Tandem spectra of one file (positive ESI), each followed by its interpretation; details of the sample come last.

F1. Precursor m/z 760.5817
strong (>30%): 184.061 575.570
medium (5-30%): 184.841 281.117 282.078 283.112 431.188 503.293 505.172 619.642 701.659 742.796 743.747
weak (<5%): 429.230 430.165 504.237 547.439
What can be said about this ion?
Best ion formula, uncertain: C42H83NO8P+. A better scan would help confirm this. Retention time: 45.0 min.

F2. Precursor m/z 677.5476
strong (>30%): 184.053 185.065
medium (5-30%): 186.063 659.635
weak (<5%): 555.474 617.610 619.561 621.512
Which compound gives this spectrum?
Best ion formula, uncertain: C37H76N2O6P+. What was isolated is the M+2 isotope of that ion. Retention time: 44.2 min.

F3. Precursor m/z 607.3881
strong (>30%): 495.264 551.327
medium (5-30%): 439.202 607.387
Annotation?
Best ion formula, uncertain: C38H56O4P+. Estimated probability 0.70. Retention time: 45.7 min.
Possible structures for C38H55O4P [M+H]+ (probability): CC(C)(C)c1ccc(OP(=O)(Oc2ccc(C(C)(C)C)cc2C(C)(C)C)Oc2ccc(C(C)(C)C)cc2C(C)(C)C)cc1 (in silico) (0.14); none of these (0.86)
Assigned peaks: 439.202 C26H32O4P+; 495.264 C30H40O4P+; 551.327 C34H48O4P+ (loss of C4H8); 607.387 precursor

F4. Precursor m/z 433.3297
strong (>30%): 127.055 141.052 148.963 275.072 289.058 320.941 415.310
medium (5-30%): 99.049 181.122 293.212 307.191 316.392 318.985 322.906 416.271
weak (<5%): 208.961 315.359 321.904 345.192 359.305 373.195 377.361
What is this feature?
Best ion formula, uncertain: C27H45O4+. Much of the strong signal is not assigned to this ion. Retention time: 44.3 min.

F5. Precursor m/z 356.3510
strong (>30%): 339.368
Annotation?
The ion is C22H46NO2+. Much of the strong signal is not assigned to this ion. Retention time: 44.4 min.

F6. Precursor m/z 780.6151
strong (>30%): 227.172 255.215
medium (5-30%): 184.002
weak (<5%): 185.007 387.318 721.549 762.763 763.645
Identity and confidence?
The ion is C42H86NO11+. A better scan would help confirm this. Much of the strong signal is not assigned to this ion. Retention time: 45.8 min.

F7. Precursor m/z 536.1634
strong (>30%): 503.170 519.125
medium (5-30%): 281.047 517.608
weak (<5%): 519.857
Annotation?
Likely siloxane background ion. A better scan would help confirm this. Estimated probability 0.93. Retention time: 44.9 min.

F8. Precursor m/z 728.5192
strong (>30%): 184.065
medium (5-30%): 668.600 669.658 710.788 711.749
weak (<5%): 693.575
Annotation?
Best ion formula, uncertain: C40H75NO8P+. Estimated probability 0.51. Retention time: 45.2 min.

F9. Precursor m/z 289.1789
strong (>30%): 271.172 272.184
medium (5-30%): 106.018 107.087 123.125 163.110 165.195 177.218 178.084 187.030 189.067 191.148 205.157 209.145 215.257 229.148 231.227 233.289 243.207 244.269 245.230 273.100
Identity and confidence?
Best ion formula, uncertain: C18H25O3+. Retention time: 45.0 min.

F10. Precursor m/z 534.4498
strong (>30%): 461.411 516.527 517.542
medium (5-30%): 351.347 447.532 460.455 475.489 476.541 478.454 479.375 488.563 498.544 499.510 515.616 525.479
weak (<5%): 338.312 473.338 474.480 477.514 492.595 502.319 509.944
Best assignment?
Best ion formula, uncertain: C33H60NO4+. A better scan would help confirm this. Much of the strong signal is not assigned to this ion. Retention time: 45.8 min.

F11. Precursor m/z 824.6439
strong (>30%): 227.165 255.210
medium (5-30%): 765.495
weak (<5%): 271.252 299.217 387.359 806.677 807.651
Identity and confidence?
Ion C44H90NO12+, likely [M+NH4]+ of C44H86O12; structure open. Class: Glycerolipids. A better scan would help confirm this. Estimated probability 0.90. Retention time: 44.3 min.
Possible structures for C44H86O12 [M+NH4]+ (probability): CCCCCCCCCCCCCC(=O)OCCOCCOCCOCCOCCOCCOCCOCCOCCOC(=O)CCCCCCCCCCC (in silico) (0.19); none of these (0.81)
Assigned peaks: 255.210 C19H27+

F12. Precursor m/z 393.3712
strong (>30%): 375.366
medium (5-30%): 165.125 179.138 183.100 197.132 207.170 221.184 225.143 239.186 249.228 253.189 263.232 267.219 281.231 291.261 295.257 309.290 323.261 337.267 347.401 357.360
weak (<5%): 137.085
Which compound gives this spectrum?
Best ion formula, uncertain: C26H49O2+. A better scan would help confirm this. Much of the strong signal is not assigned to this ion. Retention time: 44.5 min.

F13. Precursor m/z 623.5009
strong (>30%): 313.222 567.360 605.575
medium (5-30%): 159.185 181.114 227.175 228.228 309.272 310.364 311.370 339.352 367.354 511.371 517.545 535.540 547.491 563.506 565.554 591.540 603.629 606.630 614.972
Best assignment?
The ion is C41H67O4+. A better scan would help confirm this. Much of the strong signal is not assigned to this ion. Retention time: 44.1 min.

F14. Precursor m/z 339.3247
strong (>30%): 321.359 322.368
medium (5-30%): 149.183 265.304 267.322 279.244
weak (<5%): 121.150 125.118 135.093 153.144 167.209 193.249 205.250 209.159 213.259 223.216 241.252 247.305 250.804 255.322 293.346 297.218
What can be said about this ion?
Best ion formula, uncertain: C22H43O2+. A better scan would help confirm this. Retention time: 44.7 min.

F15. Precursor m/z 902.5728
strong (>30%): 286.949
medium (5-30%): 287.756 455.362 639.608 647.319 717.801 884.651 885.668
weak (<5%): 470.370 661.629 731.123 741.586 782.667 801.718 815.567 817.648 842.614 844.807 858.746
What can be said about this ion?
Best ion formula, uncertain: C47H85NO13P+. A better scan would help confirm this. Retention time: 45.2 min.

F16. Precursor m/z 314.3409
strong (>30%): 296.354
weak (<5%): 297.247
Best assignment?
Best ion formula, uncertain: C20H44NO+. Retention time: 45.2 min.

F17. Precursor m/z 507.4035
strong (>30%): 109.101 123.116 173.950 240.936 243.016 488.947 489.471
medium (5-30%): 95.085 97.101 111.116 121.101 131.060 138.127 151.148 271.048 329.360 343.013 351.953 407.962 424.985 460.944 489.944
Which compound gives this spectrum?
Fragments with one fitting formula: 151.148 C11H19+, 138.127 C9H16N+, 131.060 C8H7N2+, 123.116 C9H15+, 121.101 C9H13+, 111.116 C8H15+, 109.101 C8H13+, 97.101 C7H13+, 95.085 C7H11+. Retention time: 44.5 min.

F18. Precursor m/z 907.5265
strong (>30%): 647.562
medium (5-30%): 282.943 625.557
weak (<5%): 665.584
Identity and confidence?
Ion C47H81NaO13P+, likely [M+Na]+ of C47H81O13P; structure open. Class: Glycerophospholipids. A better scan would help confirm this. Estimated probability 0.91. Retention time: 45.4 min.
Assigned peaks: 625.557 C42H73O3+

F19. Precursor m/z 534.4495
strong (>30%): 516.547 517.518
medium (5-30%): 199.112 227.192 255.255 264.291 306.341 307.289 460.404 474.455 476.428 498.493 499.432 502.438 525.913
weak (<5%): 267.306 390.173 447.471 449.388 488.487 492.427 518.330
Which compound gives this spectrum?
Best ion formula, uncertain: C33H60NO4+. A better scan would help confirm this. Retention time: 44.8 min.

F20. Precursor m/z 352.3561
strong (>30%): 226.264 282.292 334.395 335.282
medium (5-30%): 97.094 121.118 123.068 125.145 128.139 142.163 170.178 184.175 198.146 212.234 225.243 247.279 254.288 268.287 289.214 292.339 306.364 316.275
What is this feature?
The ion is C23H46NO+. A better scan would help confirm this. Retention time: 45.4 min.

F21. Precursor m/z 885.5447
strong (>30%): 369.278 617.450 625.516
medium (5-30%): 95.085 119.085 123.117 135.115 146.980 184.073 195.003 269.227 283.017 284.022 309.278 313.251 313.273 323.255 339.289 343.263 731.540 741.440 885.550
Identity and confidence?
Probably PI 38:5, C47H81O13P, as [M+H]+. Estimated probability 0.75. Retention time: 45.4 min.
Assigned peaks: 95.085 C7H11+; 119.085 C9H11+; 123.117 C9H15+; 184.073 C9H12O4+•; 309.278 C20H37O2+; 313.251 C22H33O+; 313.273 C19H37O3+; 339.289 C21H39O3+; 343.263 C23H35O2+; 369.278 C25H37O2+; 617.450 C34H66O7P+; 885.550 precursor

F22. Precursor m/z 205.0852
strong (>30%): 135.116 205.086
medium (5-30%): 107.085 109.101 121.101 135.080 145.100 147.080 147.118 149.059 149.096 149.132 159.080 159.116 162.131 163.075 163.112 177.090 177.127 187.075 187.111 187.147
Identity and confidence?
The ion is C12H13O3+. A better scan would help confirm this. Retention time: 44.2 min.

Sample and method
Species: Homo sapiens
Mass spectrometer: LTQ Orbitrap Velos
This injection: method: lipidomics LC-MS/MS, HSST3 column, positive mode; treatment: icMERS-CoV infection; material: primary lung fibroblasts; time: 0 h
Title: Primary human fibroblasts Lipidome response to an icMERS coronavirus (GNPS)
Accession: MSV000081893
